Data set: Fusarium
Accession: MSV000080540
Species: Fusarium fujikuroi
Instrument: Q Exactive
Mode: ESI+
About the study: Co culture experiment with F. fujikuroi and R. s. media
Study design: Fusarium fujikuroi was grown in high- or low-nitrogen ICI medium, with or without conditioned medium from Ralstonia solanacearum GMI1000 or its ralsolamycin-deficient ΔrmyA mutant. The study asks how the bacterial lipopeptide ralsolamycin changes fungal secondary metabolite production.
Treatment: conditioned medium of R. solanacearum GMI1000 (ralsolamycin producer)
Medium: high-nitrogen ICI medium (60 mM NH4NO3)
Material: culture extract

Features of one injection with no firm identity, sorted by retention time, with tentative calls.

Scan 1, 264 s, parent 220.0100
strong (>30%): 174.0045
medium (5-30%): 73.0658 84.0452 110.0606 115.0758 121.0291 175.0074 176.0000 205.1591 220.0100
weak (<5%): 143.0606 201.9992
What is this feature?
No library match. Ranked ion formulas (unconfirmed): C7H10NO3S2+ (52% of fragment height). If right, neutral C7H9NO3S2, [M+H]+. If C7H10NO3S2+: fragments: 201.9992 C7H8NO2S2+, 174.0045 C6H8NOS2+, 121.0291 C7H5O2+, 110.0606 C6H8NO+, 84.0452 C4H6NO+, 73.0658 C4H9O+. Precursor loses CH2O2 to 174.0045.

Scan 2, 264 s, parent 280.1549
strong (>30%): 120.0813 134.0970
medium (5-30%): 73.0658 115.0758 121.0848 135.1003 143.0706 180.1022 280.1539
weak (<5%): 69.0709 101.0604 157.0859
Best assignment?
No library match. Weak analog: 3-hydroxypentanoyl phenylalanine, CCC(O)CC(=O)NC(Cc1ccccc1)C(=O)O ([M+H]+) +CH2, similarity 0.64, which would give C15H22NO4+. Ranked ion formulas (unconfirmed): C15H22NO4+ (74% of fragment height). Precursor loses C6H10O4 to 134.0970. Low-mass fragments fit 134.0970 C9H12N+, 120.0813 C8H10N+, 115.0758 C6H11O2+. Often a marker: 120.0813 (phenylalanine immonium); isomers are possible.

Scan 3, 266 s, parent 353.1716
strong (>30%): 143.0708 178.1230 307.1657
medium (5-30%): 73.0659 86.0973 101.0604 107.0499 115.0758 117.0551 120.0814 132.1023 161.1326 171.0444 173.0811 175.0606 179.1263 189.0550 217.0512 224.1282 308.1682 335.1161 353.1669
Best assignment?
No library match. Ranked ion formulas (unconfirmed): C17H25N2O6+ (82% of fragment height). Low-mass fragments fit 161.1326 C12H17+, 132.1023 C6H14NO2+, 120.0814 C8H10N+, 117.0551 C5H9O3+, 115.0758 C6H11O2+, 107.0499 C7H7O+, 101.0604 C5H9O2+, 86.0973 C5H12N+.

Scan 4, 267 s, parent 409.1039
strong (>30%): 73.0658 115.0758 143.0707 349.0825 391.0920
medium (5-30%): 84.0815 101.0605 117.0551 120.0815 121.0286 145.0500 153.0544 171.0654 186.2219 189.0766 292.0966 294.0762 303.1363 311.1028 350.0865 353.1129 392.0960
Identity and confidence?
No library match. Ranked ion formulas (unconfirmed): C19H19F2N2O4S+ (79% of fragment height). If right, neutral C19H18F2N2O4S, [M+H]+. If C19H19F2N2O4S+: fragment formulas: 391.0920 C19H17F2N2O3S+, 353.1129 C17H19F2N2O2S+, 349.0825 C17H15F2N2O2S+, 145.0500 C6H9O4+, 121.0286 C7H5O2+, 117.0551 C5H9O3+, 115.0758 C6H11O2+, 101.0605 C5H9O2+, 84.0815 C5H10N+, 73.0658 C4H9O+.

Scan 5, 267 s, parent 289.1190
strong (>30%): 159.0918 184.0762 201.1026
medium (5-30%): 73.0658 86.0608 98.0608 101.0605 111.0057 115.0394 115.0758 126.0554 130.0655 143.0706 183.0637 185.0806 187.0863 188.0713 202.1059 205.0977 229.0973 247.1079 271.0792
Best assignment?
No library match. Ranked ion formulas (unconfirmed): C15H17N2O4+ (75% of fragment height). Low-mass fragments fit 159.0918 C10H11N2+, 130.0655 C9H8N+, 126.0554 C6H8NO2+, 115.0758 C6H11O2+, 115.0394 C5H7O3+, 101.0605 C5H9O2+, 98.0608 C5H8NO+, 86.0608 C4H8NO+. Often a marker: 159.0918 (tryptophan immonium); isomers are possible.

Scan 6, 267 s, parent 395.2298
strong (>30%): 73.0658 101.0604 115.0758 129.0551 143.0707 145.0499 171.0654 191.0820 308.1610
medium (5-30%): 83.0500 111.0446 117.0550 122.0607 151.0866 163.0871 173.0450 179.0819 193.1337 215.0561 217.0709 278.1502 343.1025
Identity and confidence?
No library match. Formula: undetermined. Low-mass fragments fit 129.0551 C6H9O3+, 122.0607 C7H8NO+, 117.0550 C5H9O3+, 115.0758 C6H11O2+, 111.0446 C6H7O2+, 101.0604 C5H9O2+, 83.0500 C5H7O+.

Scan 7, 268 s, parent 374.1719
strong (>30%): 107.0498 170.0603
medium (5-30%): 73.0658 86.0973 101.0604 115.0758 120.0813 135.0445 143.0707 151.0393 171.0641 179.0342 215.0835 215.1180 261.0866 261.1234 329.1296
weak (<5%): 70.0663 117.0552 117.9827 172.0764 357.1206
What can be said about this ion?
Tentative composition C19H24N3O5+. This scan alone may not settle the call. Confidence 0.73.
Peak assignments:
- 70.0663 C4H8N+
- 73.0658 C4H9O+
- 86.0973 C5H12N+
- 101.0604 C5H9O2+
- 107.0498 C7H7O+
- 115.0758 C6H11O2+
- 117.0552 C5H9O3+
- 120.0813 C8H10N+
- 135.0445 C8H7O2+
- 151.0393 C8H7O3+
- 170.0603 C11H8NO+
- 172.0764 C11H10NO+
- 179.0342 C9H7O4+
- 215.1180 C13H15N2O+
- 261.1234 C14H17N2O3+

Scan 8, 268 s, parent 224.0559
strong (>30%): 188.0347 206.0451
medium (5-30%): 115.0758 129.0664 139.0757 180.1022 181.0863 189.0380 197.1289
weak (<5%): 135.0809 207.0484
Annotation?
Tentative composition C10H10NO5+. This ion alone may not settle the call. Confidence 0.74.
Peak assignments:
- 188.0347 C10H6NO3+
- 206.0451 C10H8NO4+

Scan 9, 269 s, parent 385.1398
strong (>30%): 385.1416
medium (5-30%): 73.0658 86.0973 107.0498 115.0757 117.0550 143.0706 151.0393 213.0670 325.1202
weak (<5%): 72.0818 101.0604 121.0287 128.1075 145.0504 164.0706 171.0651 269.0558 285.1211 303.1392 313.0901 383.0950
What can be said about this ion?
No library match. Formula: undetermined. Precursor loses C2H4O2 to 325.1202. Low-mass fragments fit 128.1075 C7H14NO+, 117.0550 C5H9O3+, 115.0757 C6H11O2+, 107.0498 C7H7O+, 101.0604 C5H9O2+, 86.0973 C5H12N+. Often a marker: 86.0973 (leucine or isoleucine immonium); isomers are possible.

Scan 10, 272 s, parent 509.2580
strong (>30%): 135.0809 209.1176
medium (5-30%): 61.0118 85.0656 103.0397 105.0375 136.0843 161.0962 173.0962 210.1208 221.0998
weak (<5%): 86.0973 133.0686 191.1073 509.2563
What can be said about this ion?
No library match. Formula: undetermined. Low-mass fragments fit 135.0809 C9H11O+, 103.0397 C4H7O3+, 85.0656 C5H9O+.

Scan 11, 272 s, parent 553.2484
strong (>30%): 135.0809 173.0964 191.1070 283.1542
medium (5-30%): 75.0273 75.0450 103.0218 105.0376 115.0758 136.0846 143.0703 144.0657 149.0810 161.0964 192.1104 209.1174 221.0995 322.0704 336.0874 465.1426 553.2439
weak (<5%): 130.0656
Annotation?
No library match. Formula: undetermined. Low-mass fragments fit 144.0657 C6H10NO3+, 135.0809 C9H11O+, 115.0758 C6H11O2+, 75.0450 C3H7O2+.

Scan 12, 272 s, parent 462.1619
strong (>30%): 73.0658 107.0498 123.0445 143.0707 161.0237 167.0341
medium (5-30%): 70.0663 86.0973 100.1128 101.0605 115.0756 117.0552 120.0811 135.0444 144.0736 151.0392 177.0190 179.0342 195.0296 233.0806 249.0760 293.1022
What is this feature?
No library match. Ranked ion formulas (unconfirmed): C19H28NO12+ (88% of fragment height). Low-mass fragments fit 123.0445 C7H7O2+, 120.0811 C8H10N+, 117.0552 C5H9O3+, 115.0756 C6H11O2+, 107.0498 C7H7O+, 101.0605 C5H9O2+, 100.1128 C6H14N+, 86.0973 C5H12N+.

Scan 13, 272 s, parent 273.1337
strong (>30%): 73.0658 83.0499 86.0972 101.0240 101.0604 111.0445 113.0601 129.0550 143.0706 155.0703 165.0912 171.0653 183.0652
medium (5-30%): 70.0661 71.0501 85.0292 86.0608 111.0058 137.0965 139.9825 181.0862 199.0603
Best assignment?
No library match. Formula: undetermined. Low-mass fragments fit 137.0965 C9H13O+, 129.0550 C6H9O3+, 113.0601 C6H9O2+, 111.0445 C6H7O2+, 101.0604 C5H9O2+, 101.0240 C4H5O3+, 86.0972 C5H12N+, 86.0608 C4H8NO+, 85.0292 C4H5O2+, 83.0499 C5H7O+. Often a marker: 86.0972 (leucine or isoleucine immonium); isomers are possible.

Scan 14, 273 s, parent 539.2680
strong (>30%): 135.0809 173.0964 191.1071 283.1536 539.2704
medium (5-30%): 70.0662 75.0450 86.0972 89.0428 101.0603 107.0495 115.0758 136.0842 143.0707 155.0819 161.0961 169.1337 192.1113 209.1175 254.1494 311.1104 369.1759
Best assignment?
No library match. Formula: undetermined. Low-mass fragments fit 155.0819 C7H11N2O2+, 135.0809 C9H11O+, 115.0758 C6H11O2+, 107.0495 C7H7O+, 101.0603 C5H9O2+, 86.0972 C5H12N+, 75.0450 C3H7O2+.

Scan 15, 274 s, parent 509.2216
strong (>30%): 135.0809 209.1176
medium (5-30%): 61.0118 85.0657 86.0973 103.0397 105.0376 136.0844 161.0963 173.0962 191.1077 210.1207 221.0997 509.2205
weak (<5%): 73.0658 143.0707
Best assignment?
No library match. Ranked ion formulas (unconfirmed): C27H33N4O4S+ (84% of fragment height). Low-mass fragments fit 135.0809 C9H11O+, 103.0397 C4H7O3+, 86.0973 C5H12N+, 85.0657 C5H9O+.

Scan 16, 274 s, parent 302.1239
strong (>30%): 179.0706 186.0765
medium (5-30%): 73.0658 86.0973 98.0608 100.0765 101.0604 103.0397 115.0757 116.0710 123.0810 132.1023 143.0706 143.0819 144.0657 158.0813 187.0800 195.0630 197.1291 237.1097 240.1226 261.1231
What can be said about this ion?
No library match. Ranked ion formulas (unconfirmed): C13H20NO7+ (72% of fragment height). Low-mass fragments fit 144.0657 C6H10NO3+, 132.1023 C6H14NO2+, 123.0810 C8H11O+, 116.0710 C5H10NO2+, 115.0757 C6H11O2+, 103.0397 C4H7O3+, 101.0604 C5H9O2+, 100.0765 C5H10NO+, 98.0608 C5H8NO+, 86.0973 C5H12N+. Often a marker: 86.0973 (leucine or isoleucine immonium); isomers are possible.

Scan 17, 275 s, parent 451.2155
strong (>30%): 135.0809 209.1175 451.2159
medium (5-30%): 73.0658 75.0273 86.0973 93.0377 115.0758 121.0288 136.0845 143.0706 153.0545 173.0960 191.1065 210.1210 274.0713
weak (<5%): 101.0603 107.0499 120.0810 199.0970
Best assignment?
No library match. Formula: undetermined. Low-mass fragments fit 135.0809 C9H11O+, 115.0758 C6H11O2+, 86.0973 C5H12N+.

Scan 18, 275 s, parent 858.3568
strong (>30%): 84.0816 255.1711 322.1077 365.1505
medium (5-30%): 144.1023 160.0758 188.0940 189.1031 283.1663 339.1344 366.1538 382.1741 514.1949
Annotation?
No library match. Formula: undetermined. Low-mass fragments fit 144.1023 C7H14NO2+, 84.0816 C5H10N+. Often a marker: 84.0816 (lysine or pipecolate immonium); isomers are possible.

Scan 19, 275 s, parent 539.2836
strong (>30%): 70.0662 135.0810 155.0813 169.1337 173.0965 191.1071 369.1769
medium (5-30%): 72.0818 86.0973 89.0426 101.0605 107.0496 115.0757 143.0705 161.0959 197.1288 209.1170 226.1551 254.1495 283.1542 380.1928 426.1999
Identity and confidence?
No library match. Formula: undetermined. Low-mass fragments fit 135.0810 C9H11O+, 115.0757 C6H11O2+, 107.0496 C7H7O+, 101.0605 C5H9O2+, 86.0973 C5H12N+. Often a marker: 86.0973 (leucine or isoleucine immonium); isomers are possible.

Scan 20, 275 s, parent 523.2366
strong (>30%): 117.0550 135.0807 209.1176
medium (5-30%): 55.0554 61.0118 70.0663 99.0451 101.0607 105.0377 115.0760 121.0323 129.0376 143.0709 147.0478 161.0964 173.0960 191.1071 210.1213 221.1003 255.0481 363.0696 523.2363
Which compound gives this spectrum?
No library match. Ranked ion formulas (unconfirmed): C28H35N4O4S+ (89% of fragment height); C27H39O8S+ (86% of fragment height). Low-mass fragments fit 135.0807 C9H11O+, 117.0550 C5H9O3+, 115.0760 C6H11O2+, 101.0607 C5H9O2+, 99.0451 C5H7O2+.

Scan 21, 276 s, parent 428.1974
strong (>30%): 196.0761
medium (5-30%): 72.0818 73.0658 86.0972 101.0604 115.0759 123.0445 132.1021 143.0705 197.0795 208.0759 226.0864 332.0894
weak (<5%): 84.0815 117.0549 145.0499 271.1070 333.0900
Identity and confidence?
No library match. Formula: undetermined. Low-mass fragments fit 132.1021 C6H14NO2+, 123.0445 C7H7O2+, 115.0759 C6H11O2+, 101.0604 C5H9O2+, 86.0972 C5H12N+.

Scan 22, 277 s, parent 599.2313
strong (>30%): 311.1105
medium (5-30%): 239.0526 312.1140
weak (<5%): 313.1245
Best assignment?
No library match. Ranked ion formulas (unconfirmed): C26H40NaO14+ (95% of fragment height); C27H44NaO9S2+ (100% of fragment height).
